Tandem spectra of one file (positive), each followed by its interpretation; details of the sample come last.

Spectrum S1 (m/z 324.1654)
84.0447 (31, C4H6NO+), 85.0286 (24, C4H5O2+), 87.0441 (30, C4H7O2+), 98.0602 (36, C5H8NO+), 101.0598 (30, C5H9O2+), 111.0442 (25, C6H7O2+), 128.0709 (28, C6H10NO2+), 130.0865 (100, C6H12NO2+), 144.1022 (23, C7H14NO2+), 146.0808 (50, C6H12NO3+), 274.1293 (22, C12H20NO6+ (CH6O2 lost)), 288.1443 (24, C13H22NO6+ (2 H2O lost)), 292.1394 (41, C12H22NO7+ (CH4O lost)), 306.1566 (85)
Result: Likely formula C13H25NO8 ([M+H]+, ion C13H26NO8+). (p = 0.87). RT 1.2 min.

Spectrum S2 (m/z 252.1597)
102.0550 (19, C4H8NO2+), 111.0443 (2, C6H7O2+), 127.0392 (2, C6H7O3+), 163.0755 (5, C10H11O2+ (C4H11NO lost)), 174.0764 (2), 192.1022 (2, C11H14NO2+ (C3H8O lost)), 192.1384 (5, C12H18NO+ (C2H4O2 lost)), 202.0508 (2), 206.1177 (12, C12H16NO2+ (C2H6O lost)), 209.0810 (2), 234.0766 (2), 234.1129 (11), 234.1494 (3, C14H20NO2+ (H2O lost)), 252.1600 (100, C14H22NO3+ precursor)
Result: Ion formula probably C14H22NO3+. (p = 0.90). RT 1.2 min.

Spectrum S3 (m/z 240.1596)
99.0442 (1, C5H7O2+), 111.0442 (3, C6H7O2+), 150.0920 (1, C9H12NO+ (C4H10O2 lost)), 166.1227 (1, C10H16NO+ (C3H6O2 lost)), 173.0811 (2), 176.1082 (1), 180.1388 (2, C11H18NO+ (C2H4O2 lost)), 194.1174 (2, C11H16NO2+ (C2H6O lost)), 194.1537 (1, C12H20NO+ (CH2O2 lost)), 208.0593 (2), 222.0741 (4), 222.1142 (2), 222.1483 (3, C13H20NO2+ (H2O lost)), 240.1598 (100, C13H22NO3+ precursor)
Result: Likely formula C13H21NO3 ([M+H]+, ion C13H22NO3+). (p = 0.75). RT 1.2 min.
Ranked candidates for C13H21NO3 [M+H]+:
  isoetharine, CCC(NC(C)C)C(O)c1ccc(O)c(O)c1 0.04
  Cc1ccc(O)c(N(CC(C)O)CC(C)O)c1 (in silico) 0.03
  Cc1ccc(N(CC(C)O)CC(C)O)cc1O (in silico) 0.03
  not listed 0.90

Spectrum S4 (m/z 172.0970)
85.0649 (12, C5H9O+ (C3H5NO2 lost)), 89.9400 (7), 95.0492 (7, C6H7O+ (C2H7NO2 lost)), 96.0444 (72, C5H6NO+ (C3H8O2 lost)), 98.0600 (10, C5H8NO+ (C3H6O2 lost)), 107.9505 (8), 110.0602 (9, C6H8NO+ (C2H6O2 lost)), 112.0758 (8, C6H10NO+ (C2H4O2 lost)), 113.0597 (67, C6H9O2+ (C2H5NO lost)), 125.9611 (15), 130.9666 (19), 148.9771 (53), 154.0863 (31, C8H12NO2+ (H2O lost)), 172.0970 (100, C8H14NO3+ precursor)
Result: Ion formula probably C8H14NO3+. (p = 0.62). RT 1.3 min.

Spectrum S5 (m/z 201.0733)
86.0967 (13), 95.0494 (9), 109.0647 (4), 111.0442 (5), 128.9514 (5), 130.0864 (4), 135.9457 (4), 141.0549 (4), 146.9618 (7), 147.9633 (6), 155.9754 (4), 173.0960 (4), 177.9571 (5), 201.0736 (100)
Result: No annotation. RT 1.3 min.

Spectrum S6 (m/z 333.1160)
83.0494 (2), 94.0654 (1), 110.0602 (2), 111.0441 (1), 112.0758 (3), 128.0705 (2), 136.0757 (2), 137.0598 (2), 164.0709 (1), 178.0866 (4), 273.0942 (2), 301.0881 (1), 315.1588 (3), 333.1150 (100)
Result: Ion formula probably C12H22NaO9+. This scan alone may not settle the call. RT 1.3 min.

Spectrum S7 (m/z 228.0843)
128.9511 (9), 136.0759 (7, C8H10NO+ (H5NaO4 lost)), 146.9616 (5), 150.0910 (7), 163.9405 (19), 168.1025 (8), 168.1381 (4), 178.0866 (5), 181.9505 (13), 182.1182 (5), 196.0583 (100, C7H11NNaO4+ (CH4O lost)), 210.1123 (8), 210.1496 (5), 228.0844 (46, C8H15NNaO5+ precursor)
Result: Likely formula C8H15NO5 ([M+Na]+, ion C8H15NNaO5+). (p = 0.75). RT 1.4 min.

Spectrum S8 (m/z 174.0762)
82.0290 (3), 83.0131 (3), 86.0603 (3), 88.0759 (3), 96.0445 (8, C5H6NO+ (C2H6O3 lost)), 100.0394 (46, C4H6NO2+ (C3H6O2 lost)), 114.0552 (11, C5H8NO2+ (C2H4O2 lost)), 118.0501 (4), 128.0707 (10, C6H10NO2+ (CH2O2 lost)), 132.0657 (100, C5H10NO3+ (C2H2O lost)), 142.0501 (33, C6H8NO3+ (CH4O lost)), 156.0658 (6, C7H10NO3+ (H2O lost)), 174.0764 (9, C7H12NO4+ precursor)
Result: Likely formula C7H11NO4 ([M+H]+, ion C7H12NO4+). (p = 0.89). RT 1.4 min.

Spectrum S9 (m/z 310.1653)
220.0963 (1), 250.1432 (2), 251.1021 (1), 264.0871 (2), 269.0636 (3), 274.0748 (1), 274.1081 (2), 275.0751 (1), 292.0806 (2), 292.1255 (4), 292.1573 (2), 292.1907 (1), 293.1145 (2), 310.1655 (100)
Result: Composition C16H24NO5+; not identified further. Another ion of the same compound would help confirm this. RT 1.6 min.

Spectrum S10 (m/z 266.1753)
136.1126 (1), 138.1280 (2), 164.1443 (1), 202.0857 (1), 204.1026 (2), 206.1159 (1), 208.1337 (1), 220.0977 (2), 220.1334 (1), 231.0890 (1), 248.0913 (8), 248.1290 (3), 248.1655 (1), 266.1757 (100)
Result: Composition C15H24NO3+; not identified further. This scan alone may not settle the call. RT 1.6 min.

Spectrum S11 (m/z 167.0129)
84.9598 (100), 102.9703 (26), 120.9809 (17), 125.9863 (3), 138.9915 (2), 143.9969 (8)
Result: Likely inorganic or metal-containing ion. (p = 0.80). RT 1.6 min.

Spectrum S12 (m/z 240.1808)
89.0599 (51, C4H9O2+), 107.0703 (6, C4H11O3+), 117.0547 (5, C5H9O3+), 133.0861 (31), 151.0967 (5, C6H15O4+ (C4H11NO lost)), 173.0813 (5), 177.1122 (6, C8H17O4+ (C2H9NO lost)), 194.0818 (8), 194.1172 (5), 194.1539 (6), 195.1229 (100, C8H19O5+ (C2H7N lost)), 208.0581 (12), 222.0756 (13), 222.1491 (15)
Result: Likely formula C10H22O5 ([M+NH4]+, ion C10H26NO5+). This scan alone may not settle the call. (p = 0.85). RT 1.6 min.

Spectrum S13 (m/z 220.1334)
84.0445 (1, C4H6NO+), 110.0598 (1, C6H8NO+), 111.0439 (2, C6H7O2+), 118.0863 (6, C5H12NO2+), 126.0549 (2, C6H8NO2+ (C7H10 lost)), 128.0705 (2, C6H10NO2+ (C7H8 lost)), 152.0707 (2, C8H10NO2+ (C5H8 lost)), 170.0813 (3), 174.0908 (2, C11H12NO+ (C2H6O lost)), 174.1276 (3, C12H16N+ (CH2O2 lost)), 175.0863 (1), 188.0914 (2), 202.1223 (3, C13H16NO+ (H2O lost)), 220.1332 (100, C13H18NO2+ precursor)
Result: Likely formula C13H17NO2 ([M+H]+, ion C13H18NO2+). (p = 0.84). RT 1.7 min.

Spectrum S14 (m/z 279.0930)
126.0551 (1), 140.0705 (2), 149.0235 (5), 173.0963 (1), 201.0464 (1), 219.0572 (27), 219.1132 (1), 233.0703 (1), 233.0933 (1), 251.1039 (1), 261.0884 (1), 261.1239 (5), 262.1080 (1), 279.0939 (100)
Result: Ion formula probably C18H16OP+. RT 1.7 min.

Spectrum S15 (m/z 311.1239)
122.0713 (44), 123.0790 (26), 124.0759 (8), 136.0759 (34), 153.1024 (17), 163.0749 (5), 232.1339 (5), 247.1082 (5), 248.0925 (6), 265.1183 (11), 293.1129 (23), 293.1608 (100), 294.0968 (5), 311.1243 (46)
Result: Ion formula probably C14H19N2O6+. RT 1.8 min.

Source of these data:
Source given for the study: environmental samples
MS platform: Q Exactive
Study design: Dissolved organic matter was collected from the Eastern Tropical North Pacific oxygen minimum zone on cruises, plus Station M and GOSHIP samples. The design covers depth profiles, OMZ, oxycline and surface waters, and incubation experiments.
Extract: solid phase extraction (PPL), methanol
Material: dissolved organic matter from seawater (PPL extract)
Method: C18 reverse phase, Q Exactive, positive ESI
Title: Lab ETNP 2017 and 2018
Keywords: DOM, marine metabolomes
MassIVE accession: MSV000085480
